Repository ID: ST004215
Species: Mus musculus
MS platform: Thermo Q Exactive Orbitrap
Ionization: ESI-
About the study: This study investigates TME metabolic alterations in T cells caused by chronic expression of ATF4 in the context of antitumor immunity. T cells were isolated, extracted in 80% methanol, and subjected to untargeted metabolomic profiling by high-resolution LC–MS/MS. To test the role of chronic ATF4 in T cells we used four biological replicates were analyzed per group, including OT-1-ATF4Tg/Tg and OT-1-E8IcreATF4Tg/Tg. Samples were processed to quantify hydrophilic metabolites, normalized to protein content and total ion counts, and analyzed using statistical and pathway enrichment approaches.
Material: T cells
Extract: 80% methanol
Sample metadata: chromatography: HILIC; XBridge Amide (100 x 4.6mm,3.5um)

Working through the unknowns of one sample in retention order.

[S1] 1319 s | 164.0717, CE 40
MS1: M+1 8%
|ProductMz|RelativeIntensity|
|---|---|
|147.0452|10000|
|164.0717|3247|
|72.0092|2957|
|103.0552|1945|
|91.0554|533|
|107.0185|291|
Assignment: [M-H]- of C9H11NO2, probably Phenylalanine, NC(Cc1ccccc1)C(=O)O. Class: Carboxylic acids and derivatives.
Peaks:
  m/z 164.0717 C9H10NO2- (precursor)
  m/z 147.0452 C9H7O2- (NH3 lost)
  m/z 103.0552 C8H7- (CH3NO2 lost)
  m/z 91.0554 C7H7- (C2H3NO2 lost)
  m/z 72.0092 C2H2NO2- (C7H8 lost)
Ranked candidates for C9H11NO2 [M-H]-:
  Phenylalanine, NC(Cc1ccccc1)C(=O)O: 75%
  none of these: 25%

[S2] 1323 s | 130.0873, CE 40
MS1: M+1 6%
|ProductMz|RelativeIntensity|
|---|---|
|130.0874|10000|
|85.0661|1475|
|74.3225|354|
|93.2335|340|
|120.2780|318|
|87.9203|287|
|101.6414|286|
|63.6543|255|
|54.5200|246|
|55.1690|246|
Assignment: Ion formula C6H12NO2-; adduct and structure open. This scan alone may not settle the call.

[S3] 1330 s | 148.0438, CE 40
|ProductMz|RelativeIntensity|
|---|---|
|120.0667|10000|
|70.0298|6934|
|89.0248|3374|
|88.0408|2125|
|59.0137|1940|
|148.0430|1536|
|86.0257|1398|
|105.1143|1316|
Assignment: Tentative composition C5H10NO2S-. The spectrum may be mixed.

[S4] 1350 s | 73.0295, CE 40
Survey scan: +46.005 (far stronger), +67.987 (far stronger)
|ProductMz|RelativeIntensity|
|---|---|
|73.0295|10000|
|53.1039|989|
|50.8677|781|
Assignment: Ion formula C3H5O2-; adduct and structure open. Possibly formed in the source.

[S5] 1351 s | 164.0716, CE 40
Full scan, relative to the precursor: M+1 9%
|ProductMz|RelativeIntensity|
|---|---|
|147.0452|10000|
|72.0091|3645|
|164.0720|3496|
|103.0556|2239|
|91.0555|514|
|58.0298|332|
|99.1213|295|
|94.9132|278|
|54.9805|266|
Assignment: [M-H]- of C9H11NO2, probably Phenylalanine, NC(Cc1ccccc1)C(=O)O.
Peaks:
  m/z 164.0720 C9H10NO2- (precursor)
  m/z 147.0452 C9H7O2- (NH3 lost)
  m/z 103.0556 C8H7- (CH3NO2 lost)
  m/z 91.0555 C7H7- (C2H3NO2 lost)
  m/z 72.0091 C2H2NO2- (C7H8 lost)
Ranked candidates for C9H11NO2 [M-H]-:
  Phenylalanine, NC(Cc1ccccc1)C(=O)O: 74%
  none of these: 26%

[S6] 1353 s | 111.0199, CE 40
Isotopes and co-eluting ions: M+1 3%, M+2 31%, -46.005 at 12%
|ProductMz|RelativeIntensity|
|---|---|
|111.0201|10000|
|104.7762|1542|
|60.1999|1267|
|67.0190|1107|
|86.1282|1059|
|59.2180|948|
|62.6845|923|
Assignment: Ion formula C4H3N2O2-; adduct and structure open. This scan alone may not settle the call.

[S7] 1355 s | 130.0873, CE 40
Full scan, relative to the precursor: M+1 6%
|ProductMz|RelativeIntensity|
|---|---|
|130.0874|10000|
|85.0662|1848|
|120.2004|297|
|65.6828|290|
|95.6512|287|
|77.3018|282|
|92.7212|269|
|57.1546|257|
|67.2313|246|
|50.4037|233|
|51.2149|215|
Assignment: Ion formula C6H12NO2-; adduct and structure open. This scan alone may not settle the call.

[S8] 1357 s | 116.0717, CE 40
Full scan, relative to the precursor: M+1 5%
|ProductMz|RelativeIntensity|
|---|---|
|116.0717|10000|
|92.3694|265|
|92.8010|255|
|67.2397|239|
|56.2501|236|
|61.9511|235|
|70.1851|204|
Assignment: Ion formula C5H10NO2-; adduct and structure open. This scan alone may not settle the call.

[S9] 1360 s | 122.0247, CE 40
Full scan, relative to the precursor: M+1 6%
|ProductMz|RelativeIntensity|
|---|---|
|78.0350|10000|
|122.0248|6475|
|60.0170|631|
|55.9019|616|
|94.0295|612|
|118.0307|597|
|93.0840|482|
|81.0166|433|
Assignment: Losses from the precursor: CO2 to 78.0350. Ranked ion formulas (unconfirmed): C6H4NO2- (score 0.93, explains 52%). Top candidate: [M-H]- of C6H5NO2. Under C6H4NO2-: fragment formulas: 94.0295 C5H4NO-, 78.0350 C5H4N-. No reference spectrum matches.

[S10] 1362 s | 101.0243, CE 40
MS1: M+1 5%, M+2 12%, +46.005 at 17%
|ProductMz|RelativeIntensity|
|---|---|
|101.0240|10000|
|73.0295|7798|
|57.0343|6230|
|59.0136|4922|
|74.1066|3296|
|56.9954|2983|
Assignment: Tentatively 2-Oxobutyric acid, CCC(=O)C(=O)O or a related isomer (C4H6O3, [M-H]-).
Peaks:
  m/z 101.0240 C4H5O3- (precursor)
  m/z 73.0295 C3H5O2- (CO lost)
  m/z 59.0136 C2H3O2- (C2H2O lost)
  m/z 57.0343 C3H5O- (CO2 lost)
Ranked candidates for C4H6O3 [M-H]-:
  2-Oxobutyric acid, CCC(=O)C(=O)O: 41%
  2,3-dihydroxybut-3-enal, C=C(O)C(O)C=O: 10%
  2-hydroxy-3-oxobutanal, CC(=O)C(O)C=O (in silico): 4%
  none of these: 45%

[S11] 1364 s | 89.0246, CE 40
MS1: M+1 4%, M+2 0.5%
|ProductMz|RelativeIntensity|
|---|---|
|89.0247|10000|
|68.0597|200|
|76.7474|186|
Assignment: Tentative composition C3H5O3-. This scan alone may not settle the call.

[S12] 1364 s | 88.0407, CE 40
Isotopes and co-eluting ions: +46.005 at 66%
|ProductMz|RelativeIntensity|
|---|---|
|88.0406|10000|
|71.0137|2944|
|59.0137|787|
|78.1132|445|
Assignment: Tentative composition C3H6NO2-.
Peaks:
  m/z 88.0406 C3H6NO2- (precursor)
  m/z 71.0137 C3H3O2- (NH3 lost)
  m/z 59.0137 C2H3O2- (CH3N lost)
Ranked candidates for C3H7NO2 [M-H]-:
  Alanine, CC(N)C(=O)O: 6%
  3-amino-2-hydroxypropanal, NCC(O)C=O (in silico): 3%
  beta-Alanine, NCCC(=O)O: 3%
  none of these: 88%

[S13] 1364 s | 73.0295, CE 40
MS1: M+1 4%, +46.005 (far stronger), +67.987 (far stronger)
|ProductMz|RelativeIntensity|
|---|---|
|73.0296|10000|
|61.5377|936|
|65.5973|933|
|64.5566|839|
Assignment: Ion formula C3H5O2-; adduct and structure open. Possibly formed in the source.

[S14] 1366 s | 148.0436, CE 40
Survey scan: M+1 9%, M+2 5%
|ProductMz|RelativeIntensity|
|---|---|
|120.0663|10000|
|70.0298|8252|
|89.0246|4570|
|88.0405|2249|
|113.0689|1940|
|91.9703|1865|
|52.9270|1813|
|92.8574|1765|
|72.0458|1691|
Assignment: Tentative composition C5H10NO2S-. Some main peaks are unassigned, so the spectrum may be mixed.

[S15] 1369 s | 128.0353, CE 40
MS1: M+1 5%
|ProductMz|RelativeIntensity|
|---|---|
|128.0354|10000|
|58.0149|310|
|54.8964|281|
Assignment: Ion formula C5H6NO3-; adduct and structure open. This scan alone may not settle the call.

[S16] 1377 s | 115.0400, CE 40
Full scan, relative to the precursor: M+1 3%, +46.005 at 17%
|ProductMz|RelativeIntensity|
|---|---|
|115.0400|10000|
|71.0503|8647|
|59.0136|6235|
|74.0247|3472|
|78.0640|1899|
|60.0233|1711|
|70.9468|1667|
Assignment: Ion formula C5H7O3-; adduct and structure open. This scan alone may not settle the call.
Peaks:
  m/z 115.0400 C5H7O3- (precursor)
  m/z 71.0503 C4H7O- (CO2 lost)
  m/z 59.0136 C2H3O2- (C3H4O lost)

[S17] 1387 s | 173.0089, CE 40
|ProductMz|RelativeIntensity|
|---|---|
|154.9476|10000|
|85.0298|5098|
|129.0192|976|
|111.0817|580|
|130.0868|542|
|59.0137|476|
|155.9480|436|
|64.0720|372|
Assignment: Ion formula C6H5O6-; adduct and structure open. Some main peaks are unassigned, so the spectrum may be mixed. The spectrum may be mixed.

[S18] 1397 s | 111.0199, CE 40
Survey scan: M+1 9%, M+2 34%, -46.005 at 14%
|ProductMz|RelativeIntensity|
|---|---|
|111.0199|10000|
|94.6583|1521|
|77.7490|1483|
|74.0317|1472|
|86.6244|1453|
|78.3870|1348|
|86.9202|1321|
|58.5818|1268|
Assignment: Tentative composition C4H3N2O2-. This scan alone may not settle the call.

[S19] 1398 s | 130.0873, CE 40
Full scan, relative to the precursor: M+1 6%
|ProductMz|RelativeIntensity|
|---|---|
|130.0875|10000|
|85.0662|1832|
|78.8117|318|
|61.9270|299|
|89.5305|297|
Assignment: Ion formula C6H12NO2-; adduct and structure open. This scan alone may not settle the call.
Peaks:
  m/z 130.0875 C6H12NO2- (precursor)
  m/z 85.0662 C5H9O- (CH3NO lost)
